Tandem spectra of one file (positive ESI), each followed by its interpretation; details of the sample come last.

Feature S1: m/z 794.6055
High (>30%): [184.074]
Mid (5-30%): [684.148	439.082	281.880	253.141 [C12H22NaO4+]	146.982 [C2H5NaO4P+]	91.950	86.097 [C5H12N+]]
Result: Ion formula probably C44H86NNaO7P+. Another ion of the same compound would help confirm this. Estimated probability 0.70. Observed at 14.3 min. CE 27.5.

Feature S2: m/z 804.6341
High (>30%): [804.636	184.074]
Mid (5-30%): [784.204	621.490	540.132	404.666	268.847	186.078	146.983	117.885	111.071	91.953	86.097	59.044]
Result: Probably PC 37:1, C45H88NO8P, as [M+H]+. What was isolated is the M+2 isotope of that ion. Estimated probability 0.87. Observed at 14.0 min. CE 27.5.

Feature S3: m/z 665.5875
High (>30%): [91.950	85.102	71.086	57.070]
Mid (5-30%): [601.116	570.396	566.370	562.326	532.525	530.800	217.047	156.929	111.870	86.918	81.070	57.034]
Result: Low-mass fragments fit 85.102 C6H13+, 81.070 C6H9+, 71.086 C5H11+, 57.070 C4H9+, 57.034 C3H5O+. Tentative formulas, best first: C45H77O3+ 0.32. Observed at 14.7 min. CE 27.5.

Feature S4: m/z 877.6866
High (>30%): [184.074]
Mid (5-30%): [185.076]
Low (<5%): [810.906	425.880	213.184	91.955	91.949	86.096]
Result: Probably PC O-44:6, C52H94NO7P, as [M+H]+. What was isolated is the M+1 isotope of that ion. Estimated probability 0.87. Observed at 14.3 min. CE 27.5.

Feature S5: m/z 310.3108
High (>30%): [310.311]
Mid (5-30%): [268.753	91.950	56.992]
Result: Ion formula probably C20H40NO+. Possibly formed in the source. Observed at 13.7 min. CE 27.5.

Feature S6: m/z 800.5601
High (>30%): [184.074]
Mid (5-30%): [757.511 [C40H79KO8P+ (loss of C2H5N)]	185.078	164.009]
Low (<5%): [659.538	186.079	120.967	91.954	91.949	86.097]
Result: Tentatively the lipid PC 34:0 (C42H84NO8P, [M+K]+). Another ion of the same compound would help confirm this. Estimated probability 0.68. Observed at 13.4 min. CE 27.5.

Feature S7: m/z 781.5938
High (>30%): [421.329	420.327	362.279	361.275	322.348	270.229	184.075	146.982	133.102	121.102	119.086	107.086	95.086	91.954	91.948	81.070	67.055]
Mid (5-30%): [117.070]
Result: The ion is C45H83NO7P+. Class: Glycerophospholipids. What was isolated is the M+1 isotope of that ion. Estimated probability 0.97. Observed at 14.7 min. CE 27.5.

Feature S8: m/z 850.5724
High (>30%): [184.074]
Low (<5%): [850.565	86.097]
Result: Probably PC 38:3, C46H86NO8P, as [M+K]+. Another ion of the same compound would help confirm this. Estimated probability 0.77. The spectrum may be mixed. Observed at 14.6 min. CE 27.5.

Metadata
Species: Mus musculus
MS platform: Thermo Q Exactive Orbitrap
Treatment: vehicle
Material: blood plasma
Medium: high-fat diet
Sample: chromatography: Reversed phase; Thermo Acclaim C30 (150 x 2.1mm,3um); sample source: Plasma; diet: HFD
Study: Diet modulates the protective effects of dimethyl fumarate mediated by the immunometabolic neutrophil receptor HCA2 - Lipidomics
